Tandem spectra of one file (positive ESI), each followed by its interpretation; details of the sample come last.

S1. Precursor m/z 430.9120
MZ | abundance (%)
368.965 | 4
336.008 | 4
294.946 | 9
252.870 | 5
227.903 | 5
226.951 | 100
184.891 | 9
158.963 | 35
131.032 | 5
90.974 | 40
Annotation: Likely inorganic or metal-containing ion. Confidence 0.80. Observed at 875 s.

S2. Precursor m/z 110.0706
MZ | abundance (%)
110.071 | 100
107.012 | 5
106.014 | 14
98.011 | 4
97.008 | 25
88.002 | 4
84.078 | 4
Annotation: Ion C5H8N3+, likely [M+H]+ of C5H7N3; structure open. Observed at 857 s.

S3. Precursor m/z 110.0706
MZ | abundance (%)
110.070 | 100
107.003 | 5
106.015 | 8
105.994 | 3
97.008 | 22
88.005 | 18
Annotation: Ion C5H8N3+, likely [M+H]+ of C5H7N3; structure open. Observed at 865 s.

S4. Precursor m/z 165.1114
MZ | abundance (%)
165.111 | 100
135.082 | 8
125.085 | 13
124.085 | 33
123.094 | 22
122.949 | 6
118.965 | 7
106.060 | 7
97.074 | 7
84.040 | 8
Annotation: Best ion formula, uncertain: C8H13N4+. A better scan would help confirm this. Observed at 866 s.

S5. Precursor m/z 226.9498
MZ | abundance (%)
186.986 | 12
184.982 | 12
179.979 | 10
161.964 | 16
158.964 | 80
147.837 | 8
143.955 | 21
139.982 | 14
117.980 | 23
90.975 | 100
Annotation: Likely inorganic or metal-containing ion. Confidence 0.80. Observed at 868 s.

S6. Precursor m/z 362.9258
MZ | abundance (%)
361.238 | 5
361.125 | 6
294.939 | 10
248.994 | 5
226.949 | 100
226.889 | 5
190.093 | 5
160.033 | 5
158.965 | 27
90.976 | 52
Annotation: Likely inorganic or metal-containing ion. Confidence 0.80. Observed at 872 s.

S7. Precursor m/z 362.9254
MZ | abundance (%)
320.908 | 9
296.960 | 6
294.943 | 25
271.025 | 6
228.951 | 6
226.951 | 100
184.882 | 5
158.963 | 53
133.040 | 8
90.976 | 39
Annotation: Likely inorganic or metal-containing ion. A better scan would help confirm this. Confidence 0.78. Observed at 870 s.

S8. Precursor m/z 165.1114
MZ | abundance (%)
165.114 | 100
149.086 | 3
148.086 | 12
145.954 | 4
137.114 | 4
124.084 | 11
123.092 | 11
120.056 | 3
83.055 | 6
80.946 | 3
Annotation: Best ion formula, uncertain: C8H13N4+. A better scan would help confirm this. Observed at 872 s.

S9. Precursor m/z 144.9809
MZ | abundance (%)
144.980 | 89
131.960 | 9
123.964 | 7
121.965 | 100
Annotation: Likely inorganic or metal-containing ion. Confidence 0.80. Observed at 866 s.

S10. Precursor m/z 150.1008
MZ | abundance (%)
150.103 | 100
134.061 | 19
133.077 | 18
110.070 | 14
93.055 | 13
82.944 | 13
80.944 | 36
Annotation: Best ion formula, uncertain: C8H12N3+. A better scan would help confirm this. Observed at 873 s.

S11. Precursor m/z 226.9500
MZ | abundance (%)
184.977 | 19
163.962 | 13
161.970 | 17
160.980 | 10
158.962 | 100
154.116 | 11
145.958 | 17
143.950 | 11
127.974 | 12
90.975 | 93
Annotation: Likely inorganic or metal-containing ion. Confidence 0.80. Observed at 866 s.

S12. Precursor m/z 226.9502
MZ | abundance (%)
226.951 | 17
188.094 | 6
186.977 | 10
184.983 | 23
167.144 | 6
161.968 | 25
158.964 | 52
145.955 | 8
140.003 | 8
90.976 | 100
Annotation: Likely inorganic or metal-containing ion. Confidence 0.80. Observed at 867 s.

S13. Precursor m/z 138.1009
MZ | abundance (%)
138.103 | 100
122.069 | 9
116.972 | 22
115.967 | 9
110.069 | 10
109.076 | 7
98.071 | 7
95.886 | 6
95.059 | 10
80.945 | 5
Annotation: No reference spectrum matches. Formula: undetermined. Neutral losses: C2H4 to 110.069. Small ions: 109.076 C6H9N2+. Observed at 851 s.

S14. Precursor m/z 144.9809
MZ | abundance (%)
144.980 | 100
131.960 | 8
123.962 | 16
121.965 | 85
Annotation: Likely inorganic or metal-containing ion. Confidence 0.80. Observed at 865 s.

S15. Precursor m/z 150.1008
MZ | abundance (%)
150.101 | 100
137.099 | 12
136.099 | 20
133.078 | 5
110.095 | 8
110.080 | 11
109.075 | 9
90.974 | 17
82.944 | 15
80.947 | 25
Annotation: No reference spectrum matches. Formula: undetermined. Small ions: 109.075 C6H9N2+. Observed at 863 s.

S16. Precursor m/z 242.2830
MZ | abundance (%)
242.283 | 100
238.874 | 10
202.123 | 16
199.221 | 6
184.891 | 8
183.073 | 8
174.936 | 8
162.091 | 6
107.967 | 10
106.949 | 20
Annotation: Best ion formula, uncertain: C16H36N+. Observed at 873 s.

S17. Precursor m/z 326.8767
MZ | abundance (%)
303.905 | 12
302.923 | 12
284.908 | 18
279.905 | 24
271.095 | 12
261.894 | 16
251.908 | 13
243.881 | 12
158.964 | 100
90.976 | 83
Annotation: Likely inorganic or metal-containing ion. A better scan would help confirm this. Confidence 0.72. Observed at 855 s.

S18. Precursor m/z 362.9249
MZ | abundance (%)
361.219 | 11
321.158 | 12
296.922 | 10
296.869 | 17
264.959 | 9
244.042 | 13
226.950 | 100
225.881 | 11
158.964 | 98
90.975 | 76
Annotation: Likely inorganic or metal-containing ion. Confidence 0.80. Observed at 871 s.

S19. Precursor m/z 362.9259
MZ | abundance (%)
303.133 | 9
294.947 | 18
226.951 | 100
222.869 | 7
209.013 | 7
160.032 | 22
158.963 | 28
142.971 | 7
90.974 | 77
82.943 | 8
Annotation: Likely inorganic or metal-containing ion. Confidence 0.80. Observed at 867 s.

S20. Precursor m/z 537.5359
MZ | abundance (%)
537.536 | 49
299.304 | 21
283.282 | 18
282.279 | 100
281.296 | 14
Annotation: Ion C34H69N2O2+, likely [M+H]+ of C34H68N2O2; structure open. A better scan would help confirm this. Confidence 0.74. Observed at 854 s.
Candidates for C34H68N2O2 [M+H]+, with the chance of each: 0.46 N-[2-(hexadecanoylamino)ethyl]hexadecanamide, CCCCCCCCCCCCCCCC(=O)NCCNC(=O)CCCCCCCCCCCCCCC; 0.54 not listed
Peak assignments: 282.279 = C18H36NO+; 299.304 = C18H39N2O+; 537.536 = C34H69N2O2+ precursor

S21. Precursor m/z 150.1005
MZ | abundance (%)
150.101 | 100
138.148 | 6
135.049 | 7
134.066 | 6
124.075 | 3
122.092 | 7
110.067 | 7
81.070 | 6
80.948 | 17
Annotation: Best ion formula, uncertain: C8H12N3+. A better scan would help confirm this. Observed at 872 s.

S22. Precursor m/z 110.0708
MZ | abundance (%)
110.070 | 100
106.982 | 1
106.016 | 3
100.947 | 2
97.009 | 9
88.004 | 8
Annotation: Ion C5H8N3+, likely [M+H]+ of C5H7N3; structure open. Observed at 873 s.

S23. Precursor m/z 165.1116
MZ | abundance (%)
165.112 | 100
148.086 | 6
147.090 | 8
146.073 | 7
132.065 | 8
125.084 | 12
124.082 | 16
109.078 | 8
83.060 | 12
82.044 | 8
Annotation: Best ion formula, uncertain: C8H13N4+. A better scan would help confirm this. Observed at 863 s.

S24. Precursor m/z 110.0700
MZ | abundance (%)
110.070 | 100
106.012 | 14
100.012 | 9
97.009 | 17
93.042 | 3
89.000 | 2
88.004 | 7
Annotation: Ion C5H8N3+, likely [M+H]+ of C5H7N3; structure open. Observed at 872 s.

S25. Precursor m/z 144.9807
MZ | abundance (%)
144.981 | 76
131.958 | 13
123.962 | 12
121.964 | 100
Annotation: Likely inorganic or metal-containing ion. Confidence 0.80. Observed at 864 s.

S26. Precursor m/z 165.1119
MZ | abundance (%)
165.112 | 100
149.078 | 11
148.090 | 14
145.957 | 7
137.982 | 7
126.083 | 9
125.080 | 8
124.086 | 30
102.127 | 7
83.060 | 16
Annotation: Best ion formula, uncertain: C8H13N4+. Observed at 871 s.

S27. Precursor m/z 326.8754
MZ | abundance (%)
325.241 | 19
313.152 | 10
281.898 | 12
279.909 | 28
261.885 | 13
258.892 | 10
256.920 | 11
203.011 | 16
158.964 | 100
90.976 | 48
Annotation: Likely inorganic or metal-containing ion. A better scan would help confirm this. Confidence 0.71. Observed at 854 s.

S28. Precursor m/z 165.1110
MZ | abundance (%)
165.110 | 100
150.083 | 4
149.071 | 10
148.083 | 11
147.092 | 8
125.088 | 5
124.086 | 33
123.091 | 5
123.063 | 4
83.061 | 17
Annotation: The ion at 83.061 would be the monomer if this is a proton-bound dimer. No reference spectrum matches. Tentative formulas, best first: C6H14N4Na+, score 0.08. Neutral losses: NH3 to 148.083, C3H6 to 123.063. Small ions: 123.091 C7H11N2+, 83.061 C4H7N2+. Observed at 870 s.

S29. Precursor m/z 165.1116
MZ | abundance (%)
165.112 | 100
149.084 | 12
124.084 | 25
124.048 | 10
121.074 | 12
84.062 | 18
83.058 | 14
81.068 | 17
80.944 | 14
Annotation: Best ion formula, uncertain: C8H13N4+. A better scan would help confirm this. Observed at 856 s.

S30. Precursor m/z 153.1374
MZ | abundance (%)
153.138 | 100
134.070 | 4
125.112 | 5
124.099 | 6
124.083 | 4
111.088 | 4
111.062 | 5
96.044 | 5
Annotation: Best ion formula, uncertain: C9H17N2+. Observed at 874 s.

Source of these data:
Organism: Citrus sinensis
Instrument: maXis 4G
Preparation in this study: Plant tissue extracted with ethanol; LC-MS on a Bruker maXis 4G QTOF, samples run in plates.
Health: Sick
Material: Roots
Genotype: rootstock: Sour Orange
Strain: Parson Brown
Hlb disease rating: 3
Project: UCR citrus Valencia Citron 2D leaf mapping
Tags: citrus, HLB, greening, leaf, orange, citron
